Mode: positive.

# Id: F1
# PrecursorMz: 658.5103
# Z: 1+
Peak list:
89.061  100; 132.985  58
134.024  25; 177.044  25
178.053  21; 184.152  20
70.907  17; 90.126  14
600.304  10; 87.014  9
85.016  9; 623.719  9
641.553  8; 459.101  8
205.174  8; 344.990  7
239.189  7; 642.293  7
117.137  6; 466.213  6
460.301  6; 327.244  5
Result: Ion formula C33H72NO11+; adduct and structure open. A better scan would help confirm this. Some main peaks are unassigned, so the spectrum may be mixed. It comes off at 15.7 min.

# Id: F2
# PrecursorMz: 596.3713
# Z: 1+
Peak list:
184.097  100 "C9H14NO3+"; 104.087  73
578.519  10; 86.111  6
578.170  5; 543.593  4
124.997  3; 537.133  2
258.109  2; 413.393  2
59.996  2; 302.000  1
525.538  1; 146.894  1
242.211  1
Result: [M+H]+ of LPC 24:6, C32H54NO7P. A better scan would help confirm this. It comes off at 15.7 min.

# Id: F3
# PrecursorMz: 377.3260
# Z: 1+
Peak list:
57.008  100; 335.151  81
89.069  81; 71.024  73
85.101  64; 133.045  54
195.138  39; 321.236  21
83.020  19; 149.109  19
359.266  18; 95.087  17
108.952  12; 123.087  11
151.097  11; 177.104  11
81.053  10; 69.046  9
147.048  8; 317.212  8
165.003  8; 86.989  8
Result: Ion formula C21H45O5+; adduct and structure open. A better scan would help confirm this. It comes off at 15.7 min.

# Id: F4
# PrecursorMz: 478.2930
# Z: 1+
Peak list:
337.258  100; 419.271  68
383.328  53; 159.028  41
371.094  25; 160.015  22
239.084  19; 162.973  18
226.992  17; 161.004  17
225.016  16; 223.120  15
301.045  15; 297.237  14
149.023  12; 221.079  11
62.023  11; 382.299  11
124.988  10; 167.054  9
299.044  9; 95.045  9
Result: Ion formula probably C23H45NO7P+. A better scan would help confirm this. It comes off at 15.7 min.

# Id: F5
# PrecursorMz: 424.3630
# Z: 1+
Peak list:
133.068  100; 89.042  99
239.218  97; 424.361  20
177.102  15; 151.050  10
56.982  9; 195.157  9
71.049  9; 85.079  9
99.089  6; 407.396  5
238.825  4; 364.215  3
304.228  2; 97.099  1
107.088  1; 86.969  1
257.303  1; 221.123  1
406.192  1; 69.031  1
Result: Ion formula C22H50NO6+; adduct and structure open. A better scan would help confirm this. Some main peaks are unassigned, so the spectrum may be mixed. It comes off at 15.7 min.

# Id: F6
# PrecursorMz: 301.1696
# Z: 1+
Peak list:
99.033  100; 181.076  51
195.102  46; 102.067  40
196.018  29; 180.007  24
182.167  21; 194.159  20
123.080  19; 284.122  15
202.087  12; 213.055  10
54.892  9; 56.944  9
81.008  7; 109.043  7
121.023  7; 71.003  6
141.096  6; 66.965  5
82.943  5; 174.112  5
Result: Formula: undetermined. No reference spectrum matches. It comes off at 15.7 min.

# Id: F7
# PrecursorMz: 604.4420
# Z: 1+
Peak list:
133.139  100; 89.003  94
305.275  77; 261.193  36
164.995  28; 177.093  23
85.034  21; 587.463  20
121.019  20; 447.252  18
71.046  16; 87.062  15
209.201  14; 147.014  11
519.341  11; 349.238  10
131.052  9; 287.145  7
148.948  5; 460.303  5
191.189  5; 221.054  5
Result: Ion formula C32H62NO9+; adduct and structure open. A better scan would help confirm this. Some main peaks are unassigned, so the spectrum may be mixed. It comes off at 15.7 min.

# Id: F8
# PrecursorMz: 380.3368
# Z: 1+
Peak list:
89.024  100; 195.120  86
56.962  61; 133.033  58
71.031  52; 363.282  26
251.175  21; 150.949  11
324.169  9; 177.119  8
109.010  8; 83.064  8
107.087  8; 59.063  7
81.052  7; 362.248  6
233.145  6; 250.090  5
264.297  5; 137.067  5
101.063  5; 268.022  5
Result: Ion formula C20H46NO5+; adduct and structure open. A better scan would help confirm this. Some main peaks are unassigned, so the spectrum may be mixed. It comes off at 15.7 min.

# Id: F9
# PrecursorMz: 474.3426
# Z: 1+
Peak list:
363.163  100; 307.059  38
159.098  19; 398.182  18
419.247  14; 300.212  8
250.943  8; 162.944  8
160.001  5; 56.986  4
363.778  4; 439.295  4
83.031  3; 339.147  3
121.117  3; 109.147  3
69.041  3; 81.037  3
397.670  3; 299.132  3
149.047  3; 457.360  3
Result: Ion formula C25H48NO7+; adduct and structure open. A better scan would help confirm this. Some main peaks are unassigned, so the spectrum may be mixed. It comes off at 15.7 min.

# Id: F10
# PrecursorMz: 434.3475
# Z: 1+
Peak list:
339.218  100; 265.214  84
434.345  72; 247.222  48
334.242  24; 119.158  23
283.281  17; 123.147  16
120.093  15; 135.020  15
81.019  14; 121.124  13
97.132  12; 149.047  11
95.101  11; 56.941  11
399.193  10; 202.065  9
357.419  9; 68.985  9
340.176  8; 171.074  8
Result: Ion formula C23H48NO6+; adduct and structure open. A better scan would help confirm this. Some main peaks are unassigned, so the spectrum may be mixed. It comes off at 15.7 min.

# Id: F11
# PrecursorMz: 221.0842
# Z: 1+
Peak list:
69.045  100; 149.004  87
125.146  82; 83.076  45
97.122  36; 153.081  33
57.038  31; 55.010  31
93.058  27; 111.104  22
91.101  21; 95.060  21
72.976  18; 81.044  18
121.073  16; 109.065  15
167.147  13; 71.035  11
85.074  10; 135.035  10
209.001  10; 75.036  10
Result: Formula: undetermined. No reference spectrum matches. It comes off at 15.7 min.

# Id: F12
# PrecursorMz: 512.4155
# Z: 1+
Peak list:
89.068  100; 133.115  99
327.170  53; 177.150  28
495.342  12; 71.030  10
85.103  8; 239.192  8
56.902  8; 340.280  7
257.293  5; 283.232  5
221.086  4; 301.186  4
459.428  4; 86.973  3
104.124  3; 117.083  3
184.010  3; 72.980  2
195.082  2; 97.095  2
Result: Ion formula C26H58NO8+; adduct and structure open. A better scan would help confirm this. Some main peaks are unassigned, so the spectrum may be mixed. It comes off at 15.7 min.

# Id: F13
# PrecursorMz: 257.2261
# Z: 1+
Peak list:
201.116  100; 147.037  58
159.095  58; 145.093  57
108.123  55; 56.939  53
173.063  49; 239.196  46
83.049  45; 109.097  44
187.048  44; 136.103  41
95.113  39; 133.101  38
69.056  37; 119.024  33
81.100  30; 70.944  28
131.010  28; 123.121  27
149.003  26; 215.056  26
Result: Formula: undetermined. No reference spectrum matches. It comes off at 15.7 min.

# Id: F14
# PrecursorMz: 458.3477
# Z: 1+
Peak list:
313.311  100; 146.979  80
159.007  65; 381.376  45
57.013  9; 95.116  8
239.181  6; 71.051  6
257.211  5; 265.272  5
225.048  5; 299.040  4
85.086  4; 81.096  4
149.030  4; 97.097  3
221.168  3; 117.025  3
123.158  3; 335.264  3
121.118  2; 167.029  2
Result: Ion formula C25H48NO6+; adduct and structure open. A better scan would help confirm this. It comes off at 15.7 min.

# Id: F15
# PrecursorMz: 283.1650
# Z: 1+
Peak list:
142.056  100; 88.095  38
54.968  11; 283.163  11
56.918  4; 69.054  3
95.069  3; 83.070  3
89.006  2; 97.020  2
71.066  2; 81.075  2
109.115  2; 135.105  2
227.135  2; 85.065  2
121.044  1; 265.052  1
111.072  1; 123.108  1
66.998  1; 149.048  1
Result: Ion formula probably C14H23N2O4+. A better scan would help confirm this. Some main peaks are unassigned, so the spectrum may be mixed. It comes off at 15.7 min.

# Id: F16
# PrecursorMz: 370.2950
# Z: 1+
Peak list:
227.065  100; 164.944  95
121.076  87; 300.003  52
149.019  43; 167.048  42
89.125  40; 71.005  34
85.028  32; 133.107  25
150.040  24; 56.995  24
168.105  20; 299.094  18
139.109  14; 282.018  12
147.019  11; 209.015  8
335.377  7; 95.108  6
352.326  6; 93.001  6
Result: Ion formula probably C21H40NO4+. Some main peaks are unassigned, so the spectrum may be mixed. It comes off at 15.7 min.

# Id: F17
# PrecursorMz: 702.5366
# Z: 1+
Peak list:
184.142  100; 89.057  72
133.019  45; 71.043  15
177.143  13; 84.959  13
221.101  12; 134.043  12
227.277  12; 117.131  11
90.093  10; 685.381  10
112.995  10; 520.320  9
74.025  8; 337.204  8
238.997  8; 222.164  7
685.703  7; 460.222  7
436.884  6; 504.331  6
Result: Ion formula probably C35H76NO12+. A better scan would help confirm this. Some main peaks are unassigned, so the spectrum may be mixed. It comes off at 15.7 min.

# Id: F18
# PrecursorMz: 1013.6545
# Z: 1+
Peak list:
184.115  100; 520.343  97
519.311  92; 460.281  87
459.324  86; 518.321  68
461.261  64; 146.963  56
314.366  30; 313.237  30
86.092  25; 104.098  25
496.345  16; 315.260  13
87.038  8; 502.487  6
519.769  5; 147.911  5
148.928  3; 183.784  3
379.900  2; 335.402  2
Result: Ion formula C48H100N2NaO14P2+; adduct and structure open. A better scan would help confirm this. It comes off at 15.7 min.

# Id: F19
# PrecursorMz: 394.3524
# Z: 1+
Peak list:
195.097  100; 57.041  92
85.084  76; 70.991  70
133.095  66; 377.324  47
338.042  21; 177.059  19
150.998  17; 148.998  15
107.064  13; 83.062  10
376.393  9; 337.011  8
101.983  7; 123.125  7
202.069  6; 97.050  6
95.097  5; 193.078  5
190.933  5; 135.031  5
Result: Ion formula C21H48NO5+; adduct and structure open. A better scan would help confirm this. Some main peaks are unassigned, so the spectrum may be mixed. It comes off at 15.7 min.

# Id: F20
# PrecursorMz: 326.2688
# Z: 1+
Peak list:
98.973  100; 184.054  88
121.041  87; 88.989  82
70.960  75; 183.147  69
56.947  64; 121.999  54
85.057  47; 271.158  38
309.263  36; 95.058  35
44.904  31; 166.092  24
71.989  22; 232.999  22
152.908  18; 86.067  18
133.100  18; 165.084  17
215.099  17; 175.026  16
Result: Ion formula C19H36NO3+; adduct and structure open. A better scan would help confirm this. Some main peaks are unassigned, so the spectrum may be mixed. It comes off at 15.7 min.

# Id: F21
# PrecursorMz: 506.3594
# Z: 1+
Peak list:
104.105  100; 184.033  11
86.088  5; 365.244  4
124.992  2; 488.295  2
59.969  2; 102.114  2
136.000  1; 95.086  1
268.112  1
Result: Ion formula probably C26H53NO6P+. Some main peaks are unassigned, so the spectrum may be mixed. It comes off at 15.7 min.

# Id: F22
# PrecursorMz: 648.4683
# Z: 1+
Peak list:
184.081  100 "C5H14NO6+"; 648.469  15 "C34H66NO10+ (precursor)"
89.082  13; 133.033  13
305.264  9; 261.211  7
165.064  4; 177.045  4
71.047  3; 86.097  3
86.980  2; 146.979  2
85.042  2; 209.054  2
349.196  2; 191.081  2
631.447  1; 287.259  1
163.061  1; 185.044  1
104.065  1; 131.062  1
Result: Ion formula probably C34H66NO10+. A better scan would help confirm this. It comes off at 15.7 min.

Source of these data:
Source: Homo sapiens
Acquired on: Orbitrap Eclipse
Preparation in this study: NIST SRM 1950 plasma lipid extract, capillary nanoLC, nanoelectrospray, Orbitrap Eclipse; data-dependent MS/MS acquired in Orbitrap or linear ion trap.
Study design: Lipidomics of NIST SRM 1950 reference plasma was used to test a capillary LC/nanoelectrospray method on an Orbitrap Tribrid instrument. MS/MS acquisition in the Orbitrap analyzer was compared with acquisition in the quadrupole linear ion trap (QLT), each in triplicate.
Method: MS/MS in quadrupole linear ion trap
Material: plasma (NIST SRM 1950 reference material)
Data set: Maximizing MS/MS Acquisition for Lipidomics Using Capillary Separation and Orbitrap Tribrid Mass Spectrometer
Keywords: lipidomics, nanoLC, tribrid instrument
Repository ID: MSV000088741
